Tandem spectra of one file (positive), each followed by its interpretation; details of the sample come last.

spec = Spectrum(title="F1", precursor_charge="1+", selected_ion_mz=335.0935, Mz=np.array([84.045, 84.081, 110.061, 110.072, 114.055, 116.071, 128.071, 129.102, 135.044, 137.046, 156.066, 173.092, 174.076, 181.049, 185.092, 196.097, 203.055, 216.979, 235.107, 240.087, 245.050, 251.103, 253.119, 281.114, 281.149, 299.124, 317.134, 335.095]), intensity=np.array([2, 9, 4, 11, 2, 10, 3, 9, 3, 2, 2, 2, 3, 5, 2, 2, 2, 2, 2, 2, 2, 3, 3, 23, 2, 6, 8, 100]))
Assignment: Fragments with one fitting formula: 129.102 C6H13N2O+, 128.071 C6H10NO2+, 116.071 C5H10NO2+, 114.055 C5H8NO2+, 110.061 C6H8NO+, 84.081 C5H10N+, 84.045 C4H6NO+. Commonly read as 84.081 (lysine or pipecolate immonium), though other structures fit. Formula: undetermined. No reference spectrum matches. Retention 0.4 min.

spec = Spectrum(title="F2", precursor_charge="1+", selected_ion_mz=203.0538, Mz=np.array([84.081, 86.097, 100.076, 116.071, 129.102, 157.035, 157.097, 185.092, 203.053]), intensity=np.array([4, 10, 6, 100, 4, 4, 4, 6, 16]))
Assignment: Formula: undetermined. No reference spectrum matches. Retention 0.4 min.

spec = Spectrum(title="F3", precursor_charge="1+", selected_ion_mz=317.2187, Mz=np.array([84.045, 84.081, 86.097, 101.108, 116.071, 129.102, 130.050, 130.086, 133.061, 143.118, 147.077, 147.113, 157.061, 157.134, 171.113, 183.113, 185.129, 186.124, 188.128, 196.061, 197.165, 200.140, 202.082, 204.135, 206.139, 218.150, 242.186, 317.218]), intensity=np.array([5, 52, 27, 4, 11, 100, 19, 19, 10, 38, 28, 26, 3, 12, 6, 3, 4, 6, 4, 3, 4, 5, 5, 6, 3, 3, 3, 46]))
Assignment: [M+H]+ of C14H28N4O4; a weak lead is isoleucylglycyllysine, CCC(C)C(N)C(=O)NCC(=O)NC(CCCCN)C(=O)O or something close to it. (p = 0.51). Retention 0.4 min.
Ranked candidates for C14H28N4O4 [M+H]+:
  leucylglycyllysine, CC(C)CC(N)C(=O)NCC(=O)NC(CCCCN)C(=O)O (0.09)
  isoleucylglycyllysine, CCC(C)C(N)C(=O)NCC(=O)NC(CCCCN)C(=O)O (0.07)
  glycylisoleucyllysine, CCC(C)C(NC(=O)CN)C(=O)NC(CCCCN)C(=O)O (0.04)
  something else (0.80)
Peak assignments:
  84.045 = C4H6NO+
  84.081 = C5H10N+
  86.097 = C5H12N+
  116.071 = C5H10NO2+
  129.102 = C6H13N2O+
  130.050 = C5H8NO3+
  130.086 = C6H12NO2+
  133.061 = C4H9N2O3+
  143.118 = C7H15N2O+
  147.077 = C5H11N2O3+
  147.113 = C6H15N2O2+
  157.134 = C8H17N2O+
  171.113 = C8H15N2O2+
  186.124 = C8H16N3O2+
  200.140 = C9H18N3O2+
  202.082 = C7H12N3O4+
  204.135 = C8H18N3O3+
  317.218 = precursor

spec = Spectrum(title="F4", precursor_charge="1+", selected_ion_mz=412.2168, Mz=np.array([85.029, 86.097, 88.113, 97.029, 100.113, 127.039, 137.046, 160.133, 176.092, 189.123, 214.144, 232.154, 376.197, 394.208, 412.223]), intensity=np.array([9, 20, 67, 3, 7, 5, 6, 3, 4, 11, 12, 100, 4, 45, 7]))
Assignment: Ion C17H34NO10+, likely [M+H]+ of C17H33NO10; structure open. (p = 0.81). Retention 0.6 min.
Peak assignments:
  85.029 = C4H5O2+
  86.097 = C5H12N+
  88.113 = C5H14N+
  100.113 = C6H14N+
  127.039 = C6H7O3+
  214.144 = C11H20NO3+
  232.154 = C11H22NO4+
  376.197 = C17H30NO8+ loss of 2 H2O
  394.208 = C17H32NO9+ loss of H2O
  412.223 = precursor

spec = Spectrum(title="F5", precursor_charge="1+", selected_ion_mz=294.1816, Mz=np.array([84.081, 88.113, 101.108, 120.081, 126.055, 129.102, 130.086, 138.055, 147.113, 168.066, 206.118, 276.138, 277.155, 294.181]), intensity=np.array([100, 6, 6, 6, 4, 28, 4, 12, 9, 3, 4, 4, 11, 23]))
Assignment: [M+H]+ of C15H23N3O3; probably Lysylphenylalanine, NCCCCC(N)C(=O)NC(Cc1ccccc1)C(=O)O or a near isomer. (p = 0.73). Retention 0.6 min.
Ranked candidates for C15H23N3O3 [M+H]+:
  Lysylphenylalanine, NCCCCC(N)C(=O)NC(Cc1ccccc1)C(=O)O (0.73)
  something else (0.27)
Peak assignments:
  84.081 = C5H10N+
  88.113 = C5H14N+
  101.108 = C5H13N2+
  120.081 = C8H10N+
  126.055 = C6H8NO2+
  129.102 = C6H13N2O+
  130.086 = C6H12NO2+
  138.055 = C7H8NO2+
  147.113 = C6H15N2O2+
  277.155 = C15H21N2O3+ loss of NH3
  294.181 = precursor

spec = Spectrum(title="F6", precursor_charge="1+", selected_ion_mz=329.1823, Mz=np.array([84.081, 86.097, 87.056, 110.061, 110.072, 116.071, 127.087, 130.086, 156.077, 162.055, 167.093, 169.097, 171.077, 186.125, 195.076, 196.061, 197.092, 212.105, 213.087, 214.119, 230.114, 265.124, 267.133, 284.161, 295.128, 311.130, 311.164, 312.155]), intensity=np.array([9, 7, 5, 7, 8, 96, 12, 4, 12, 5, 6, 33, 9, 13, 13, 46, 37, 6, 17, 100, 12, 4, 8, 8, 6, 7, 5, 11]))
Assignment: [M+H]+ of C14H24N4O5; a weak lead is Val-Asn-Pro, CC(C)C(N)C(=O)NC(CC(N)=O)C(=O)N1CCCC1C(=O)O or something close to it. (p = 0.52). Retention 0.7 min.
Ranked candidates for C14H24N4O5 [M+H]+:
  Val-Asn-Pro, CC(C)C(N)C(=O)NC(CC(N)=O)C(=O)N1CCCC1C(=O)O (0.41)
  something else (0.59)
Peak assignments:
  84.081 = C5H10N+
  86.097 = C5H12N+
  87.056 = C3H7N2O+
  110.061 = C6H8NO+
  110.072 = C5H8N3+
  116.071 = C5H10NO2+
  127.087 = C6H11N2O+
  130.086 = C6H12NO2+
  156.077 = C6H10N3O2+
  162.055 = C9H8NO2+
  167.093 = C7H11N4O+
  169.097 = C8H13N2O2+
  171.077 = C7H11N2O3+
  186.125 = C8H16N3O2+
  195.076 = C9H11N2O3+
  196.061 = C9H10NO4+
  197.092 = C9H13N2O3+
  213.087 = C9H13N2O4+
  214.119 = C9H16N3O3+
  230.114 = C9H16N3O4+ loss of C5H9NO
  267.133 = C13H19N2O4+ loss of CH6N2O
  284.161 = C13H22N3O4+ loss of CH3NO
  312.155 = C14H22N3O5+ loss of NH3

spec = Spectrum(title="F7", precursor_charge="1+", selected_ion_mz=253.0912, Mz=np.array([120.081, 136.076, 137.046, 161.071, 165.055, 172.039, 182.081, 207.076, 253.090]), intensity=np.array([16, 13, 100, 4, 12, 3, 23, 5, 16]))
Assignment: Ion C10H13N4O4+, likely [M+H]+ of C10H12N4O4; structure open. (p = 0.73). Retention 0.7 min.
Ranked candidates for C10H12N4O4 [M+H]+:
  Deoxyinosine, O=c1[nH]cnc2c1ncn2C1CC(O)C(CO)O1 (0.19)
  O=c1[nH]cnc2c1ncn2C1OC(CO)CC1O (0.06)
  something else (0.75)
Peak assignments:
  120.081 = C8H10N+
  136.076 = C8H10NO+
  137.046 = C5H5N4O+
  182.081 = C9H12NO3+ loss of CHN3O

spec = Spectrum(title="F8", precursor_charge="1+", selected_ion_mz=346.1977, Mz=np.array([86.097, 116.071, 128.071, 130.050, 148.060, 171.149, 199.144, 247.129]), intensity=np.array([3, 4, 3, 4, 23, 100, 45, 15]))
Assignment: [M+H]+ of C15H27N3O6; a weak lead is Val-Val-Glu, CC(C)C(N)C(=O)NC(C(=O)NC(CCC(=O)O)C(=O)O)C(C)C or something close to it. (p = 0.53). Retention 0.7 min.
Ranked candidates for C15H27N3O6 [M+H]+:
  Val-Val-Glu, CC(C)C(N)C(=O)NC(C(=O)NC(CCC(=O)O)C(=O)O)C(C)C (0.53)
  something else (0.47)
Peak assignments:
  116.071 = C5H10NO2+
  130.050 = C5H8NO3+
  148.060 = C5H10NO4+
  171.149 = C9H19N2O+
  199.144 = C10H19N2O2+
  247.129 = C10H19N2O5+ loss of C5H9NO

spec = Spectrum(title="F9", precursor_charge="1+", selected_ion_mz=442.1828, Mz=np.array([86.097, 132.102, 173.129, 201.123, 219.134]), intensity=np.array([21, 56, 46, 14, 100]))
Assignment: Fragments with one fitting formula: 86.097 C5H12N+. Commonly read as 86.097 (leucine or isoleucine immonium), though other structures fit. Ranked ion formulas (unconfirmed): C19H28N3O9+ (96% of fragment height); C20H32N3O4S2+ (96% of fragment height). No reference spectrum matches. Retention 0.8 min.

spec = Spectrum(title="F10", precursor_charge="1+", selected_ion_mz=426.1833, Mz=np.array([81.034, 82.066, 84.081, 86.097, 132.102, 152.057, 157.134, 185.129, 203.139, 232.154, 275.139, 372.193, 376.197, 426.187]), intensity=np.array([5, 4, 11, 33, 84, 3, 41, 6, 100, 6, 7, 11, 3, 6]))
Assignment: Fragments with one fitting formula: 86.097 C5H12N+, 84.081 C5H10N+. Commonly read as 86.097 (leucine or isoleucine immonium), though other structures fit. Formula: undetermined. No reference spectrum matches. Retention 0.8 min.

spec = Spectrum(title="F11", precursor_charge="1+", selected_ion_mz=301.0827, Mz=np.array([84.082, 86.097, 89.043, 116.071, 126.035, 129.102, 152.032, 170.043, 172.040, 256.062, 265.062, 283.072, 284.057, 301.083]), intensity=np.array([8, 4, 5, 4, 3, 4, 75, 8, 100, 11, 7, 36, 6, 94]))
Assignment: [M+Na]+ of C10H18N2O5S; best candidate, uncertain: gamma-Glutamylmethionine, CSCCC(NC(=O)CCC(N)C(=O)O)C(=O)O. (p = 0.62). Retention 0.8 min.
Ranked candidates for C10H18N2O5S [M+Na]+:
  gamma-Glutamylmethionine, CSCCC(NC(=O)CCC(N)C(=O)O)C(=O)O (0.62)
  something else (0.38)
Peak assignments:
  84.082 = C5H10N+
  86.097 = C5H12N+
  89.043 = C4H9S+
  152.032 = C5H7NNaO3+
  170.043 = C5H9NNaO4+
  172.040 = C5H11NNaO2S+
  256.062 = C9H15NNaO4S+ loss of CH3NO
  283.072 = C10H16N2NaO4S+ loss of H2O
  284.057 = C10H15NNaO5S+ loss of NH3
  301.083 = precursor

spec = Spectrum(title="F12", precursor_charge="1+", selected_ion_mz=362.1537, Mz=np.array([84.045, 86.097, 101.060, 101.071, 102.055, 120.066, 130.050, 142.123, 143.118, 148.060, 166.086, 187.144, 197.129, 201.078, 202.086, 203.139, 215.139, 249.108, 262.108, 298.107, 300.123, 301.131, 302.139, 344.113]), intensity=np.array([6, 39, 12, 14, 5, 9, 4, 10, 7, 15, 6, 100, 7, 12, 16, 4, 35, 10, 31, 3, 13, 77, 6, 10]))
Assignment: Fragments with one fitting formula: 120.066 C4H10NO3+, 101.071 C4H9N2O+, 101.060 C5H9O2+, 86.097 C5H12N+, 84.045 C4H6NO+. Formula: undetermined. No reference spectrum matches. Retention 0.9 min.

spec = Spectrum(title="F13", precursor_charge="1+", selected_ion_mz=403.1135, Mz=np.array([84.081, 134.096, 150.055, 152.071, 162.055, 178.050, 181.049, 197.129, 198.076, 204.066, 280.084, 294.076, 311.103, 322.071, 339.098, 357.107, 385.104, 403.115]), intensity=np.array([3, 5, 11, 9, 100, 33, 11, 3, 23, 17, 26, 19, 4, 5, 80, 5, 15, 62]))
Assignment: Ion C19H19N2O8+, likely [M+H]+ of C19H18N2O8; structure open. (p = 0.75). Retention 1.0 min.
Peak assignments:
  134.096 = C9H12N+
  150.055 = C8H8NO2+
  152.071 = C8H10NO2+
  162.055 = C9H8NO2+
  178.050 = C9H8NO3+
  181.049 = C9H9O4+
  198.076 = C9H12NO4+
  204.066 = C11H10NO3+
  280.084 = C16H12N2O3+•
  294.076 = C17H12NO4+
  311.103 = C17H15N2O4+ loss of C2H4O4
  322.071 = C18H12NO5+ loss of CH7NO3
  339.098 = C18H15N2O5+ loss of CH2O2 + H2O
  357.107 = C18H17N2O6+ loss of CH2O2
  385.104 = C19H17N2O7+ loss of H2O
  403.115 = precursor

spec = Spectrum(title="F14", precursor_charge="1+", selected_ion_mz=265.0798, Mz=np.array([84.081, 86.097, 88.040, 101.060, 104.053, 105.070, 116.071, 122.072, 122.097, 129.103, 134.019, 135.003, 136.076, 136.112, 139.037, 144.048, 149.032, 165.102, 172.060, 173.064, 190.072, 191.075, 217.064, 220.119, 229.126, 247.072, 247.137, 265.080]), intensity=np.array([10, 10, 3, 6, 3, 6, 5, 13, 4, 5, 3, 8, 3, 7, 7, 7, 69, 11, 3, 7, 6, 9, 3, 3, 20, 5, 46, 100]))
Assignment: Best ion formula, uncertain: C10H14N2NaO5+. (p = 0.66). Retention 1.0 min.
Ranked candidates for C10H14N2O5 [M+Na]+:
  Thymidine, Cc1cn(C2CC(O)C(CO)O2)c(=O)[nH]c1=O (0.36)
  something else (0.64)
Peak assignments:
  84.081 = C5H10N+
  86.097 = C5H12N+
  88.040 = C3H6NO2+
  101.060 = C5H9O2+
  105.070 = C8H9+
  116.071 = C5H10NO2+
  122.097 = C8H12N+
  129.103 = C6H13N2O+
  135.003 = C2H3N2O5+
  139.037 = C5H8NaO3+
  149.032 = C5H6N2NaO2+
  172.060 = C7H10NO4+ loss of C3H4NNaO
  190.072 = C7H12NO5+ loss of C3H2NNa
  265.080 = precursor

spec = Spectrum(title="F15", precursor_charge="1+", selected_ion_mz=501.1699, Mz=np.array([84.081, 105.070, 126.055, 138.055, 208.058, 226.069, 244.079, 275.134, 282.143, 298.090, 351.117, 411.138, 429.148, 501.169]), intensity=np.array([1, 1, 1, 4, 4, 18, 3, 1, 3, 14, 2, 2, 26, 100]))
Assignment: [M+Na]+ of C19H30N2O12, probably (NAG)(anNAM)-None, CC(=O)NC1C(OC2C3COC(O3)C(NC(C)=O)C2OC(C)C(=O)O)OC(CO)C(O)C1O. (p = 0.77). Retention 1.2 min.
Ranked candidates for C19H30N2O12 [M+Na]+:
  (NAG)(anNAM)-None, CC(=O)NC1C(OC2C3COC(O3)C(NC(C)=O)C2OC(C)C(=O)O)OC(CO)C(O)C1O (0.77)
  something else (0.23)
Peak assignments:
  126.055 = C6H8NO2+
  138.055 = C7H8NO2+
  208.058 = C8H11NNaO4+
  226.069 = C8H13NNaO5+
  244.079 = C8H15NNaO6+
  298.090 = C11H17NNaO7+
  351.117 = C14H20N2NaO7+
  411.138 = C16H24N2NaO9+ loss of C3H6O3
  429.148 = C16H26N2NaO10+ loss of C3H4O2
  501.169 = precursor

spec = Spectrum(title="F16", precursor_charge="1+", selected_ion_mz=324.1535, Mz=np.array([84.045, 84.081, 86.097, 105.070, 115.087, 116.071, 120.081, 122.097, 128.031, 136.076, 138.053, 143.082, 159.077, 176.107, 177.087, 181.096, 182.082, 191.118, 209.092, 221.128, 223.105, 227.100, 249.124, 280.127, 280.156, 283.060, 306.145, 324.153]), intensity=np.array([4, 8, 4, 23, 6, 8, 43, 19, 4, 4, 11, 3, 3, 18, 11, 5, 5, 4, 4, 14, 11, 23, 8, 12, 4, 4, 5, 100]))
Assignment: Ion C13H23N3NaO5+, likely [M+Na]+ of C13H23N3O5; structure open. Another ion of the same compound would help confirm this. (p = 0.80). Retention 1.2 min.
Peak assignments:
  84.045 = C4H6NO+
  84.081 = C5H10N+
  86.097 = C5H12N+
  105.070 = C8H9+
  115.087 = C5H11N2O+
  116.071 = C5H10NO2+
  120.081 = C8H10N+
  122.097 = C8H12N+
  128.031 = C3H7NNaO3+
  136.076 = C8H10NO+
  138.053 = C5H9NNaO2+
  143.082 = C6H11N2O2+
  159.077 = C6H11N2O3+
  176.107 = C11H14NO+
  177.087 = C6H13N2O4+
  182.082 = C9H12NO3+
  191.118 = C11H15N2O+
  209.092 = C10H13N2O3+
  221.128 = C12H17N2O2+
  223.105 = C9H16N2NaO3+
  227.100 = C8H16N2NaO4+ loss of C5H7NO
  249.124 = C13H17N2O3+ loss of H6NNaO2
  280.127 = C11H19N3NaO4+ loss of C2H4O
  324.153 = precursor

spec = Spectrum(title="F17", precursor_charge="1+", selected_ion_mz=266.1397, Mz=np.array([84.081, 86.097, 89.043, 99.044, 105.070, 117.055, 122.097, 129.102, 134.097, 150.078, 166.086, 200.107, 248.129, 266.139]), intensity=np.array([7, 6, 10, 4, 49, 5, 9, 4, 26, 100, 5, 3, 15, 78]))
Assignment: Ion formula C14H20NO4+; adduct and structure open. Retention 1.2 min.

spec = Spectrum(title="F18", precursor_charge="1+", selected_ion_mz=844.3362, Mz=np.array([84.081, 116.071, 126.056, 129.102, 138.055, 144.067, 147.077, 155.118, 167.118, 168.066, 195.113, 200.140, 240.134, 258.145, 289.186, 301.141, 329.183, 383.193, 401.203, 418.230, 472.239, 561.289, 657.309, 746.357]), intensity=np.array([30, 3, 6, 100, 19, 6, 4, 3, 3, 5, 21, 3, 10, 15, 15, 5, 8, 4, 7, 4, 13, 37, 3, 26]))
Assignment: [M+H]+ of C31H54N7O18P; probably CC(=O)NC1C(OP(=O)(O)O)OC(CO)C(O)C1OC(C)C(=O)NC(C)C(=O)NC(CCC(=O)NC(CCCCN)C(=O)NC(C)C(=O)NC(C)C(=O)O)C(=O)O or a near isomer. (p = 0.73). Retention 1.3 min.
Ranked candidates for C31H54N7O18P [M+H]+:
  CC(=O)NC1C(OP(=O)(O)O)OC(CO)C(O)C1OC(C)C(=O)NC(C)C(=O)NC(CCC(=O)NC(CCCCN)C(=O)NC(C)C(=O)NC(C)C(=O)O)C(=O)O (0.73)
  something else (0.27)
Peak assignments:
  84.081 = C5H10N+
  126.056 = C6H8NO2+
  129.102 = C6H13N2O+
  144.067 = C6H10NO3+
  147.077 = C5H11N2O3+
  168.066 = C8H10NO3+
  746.357 = C31H52N7O14+ loss of H3PO4

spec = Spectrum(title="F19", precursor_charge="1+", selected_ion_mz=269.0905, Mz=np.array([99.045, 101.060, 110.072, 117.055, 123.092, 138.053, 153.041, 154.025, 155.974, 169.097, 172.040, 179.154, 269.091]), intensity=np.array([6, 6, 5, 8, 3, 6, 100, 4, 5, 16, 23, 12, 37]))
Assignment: Fragments with one fitting formula: 117.055 C5H9O3+, 101.060 C5H9O2+, 99.045 C5H7O2+. Formula: undetermined. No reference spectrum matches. Retention 1.3 min.

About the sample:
Source: Mus musculus
Mass spectrometer: Q Exactive
Study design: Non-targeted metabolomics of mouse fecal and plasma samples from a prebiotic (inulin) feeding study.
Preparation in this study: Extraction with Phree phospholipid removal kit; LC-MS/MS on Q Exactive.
Material: feces
Extract: Phree phospholipid removal kit
Treatment: inulin prebiotic
Title: Plasma and Fecal Samples
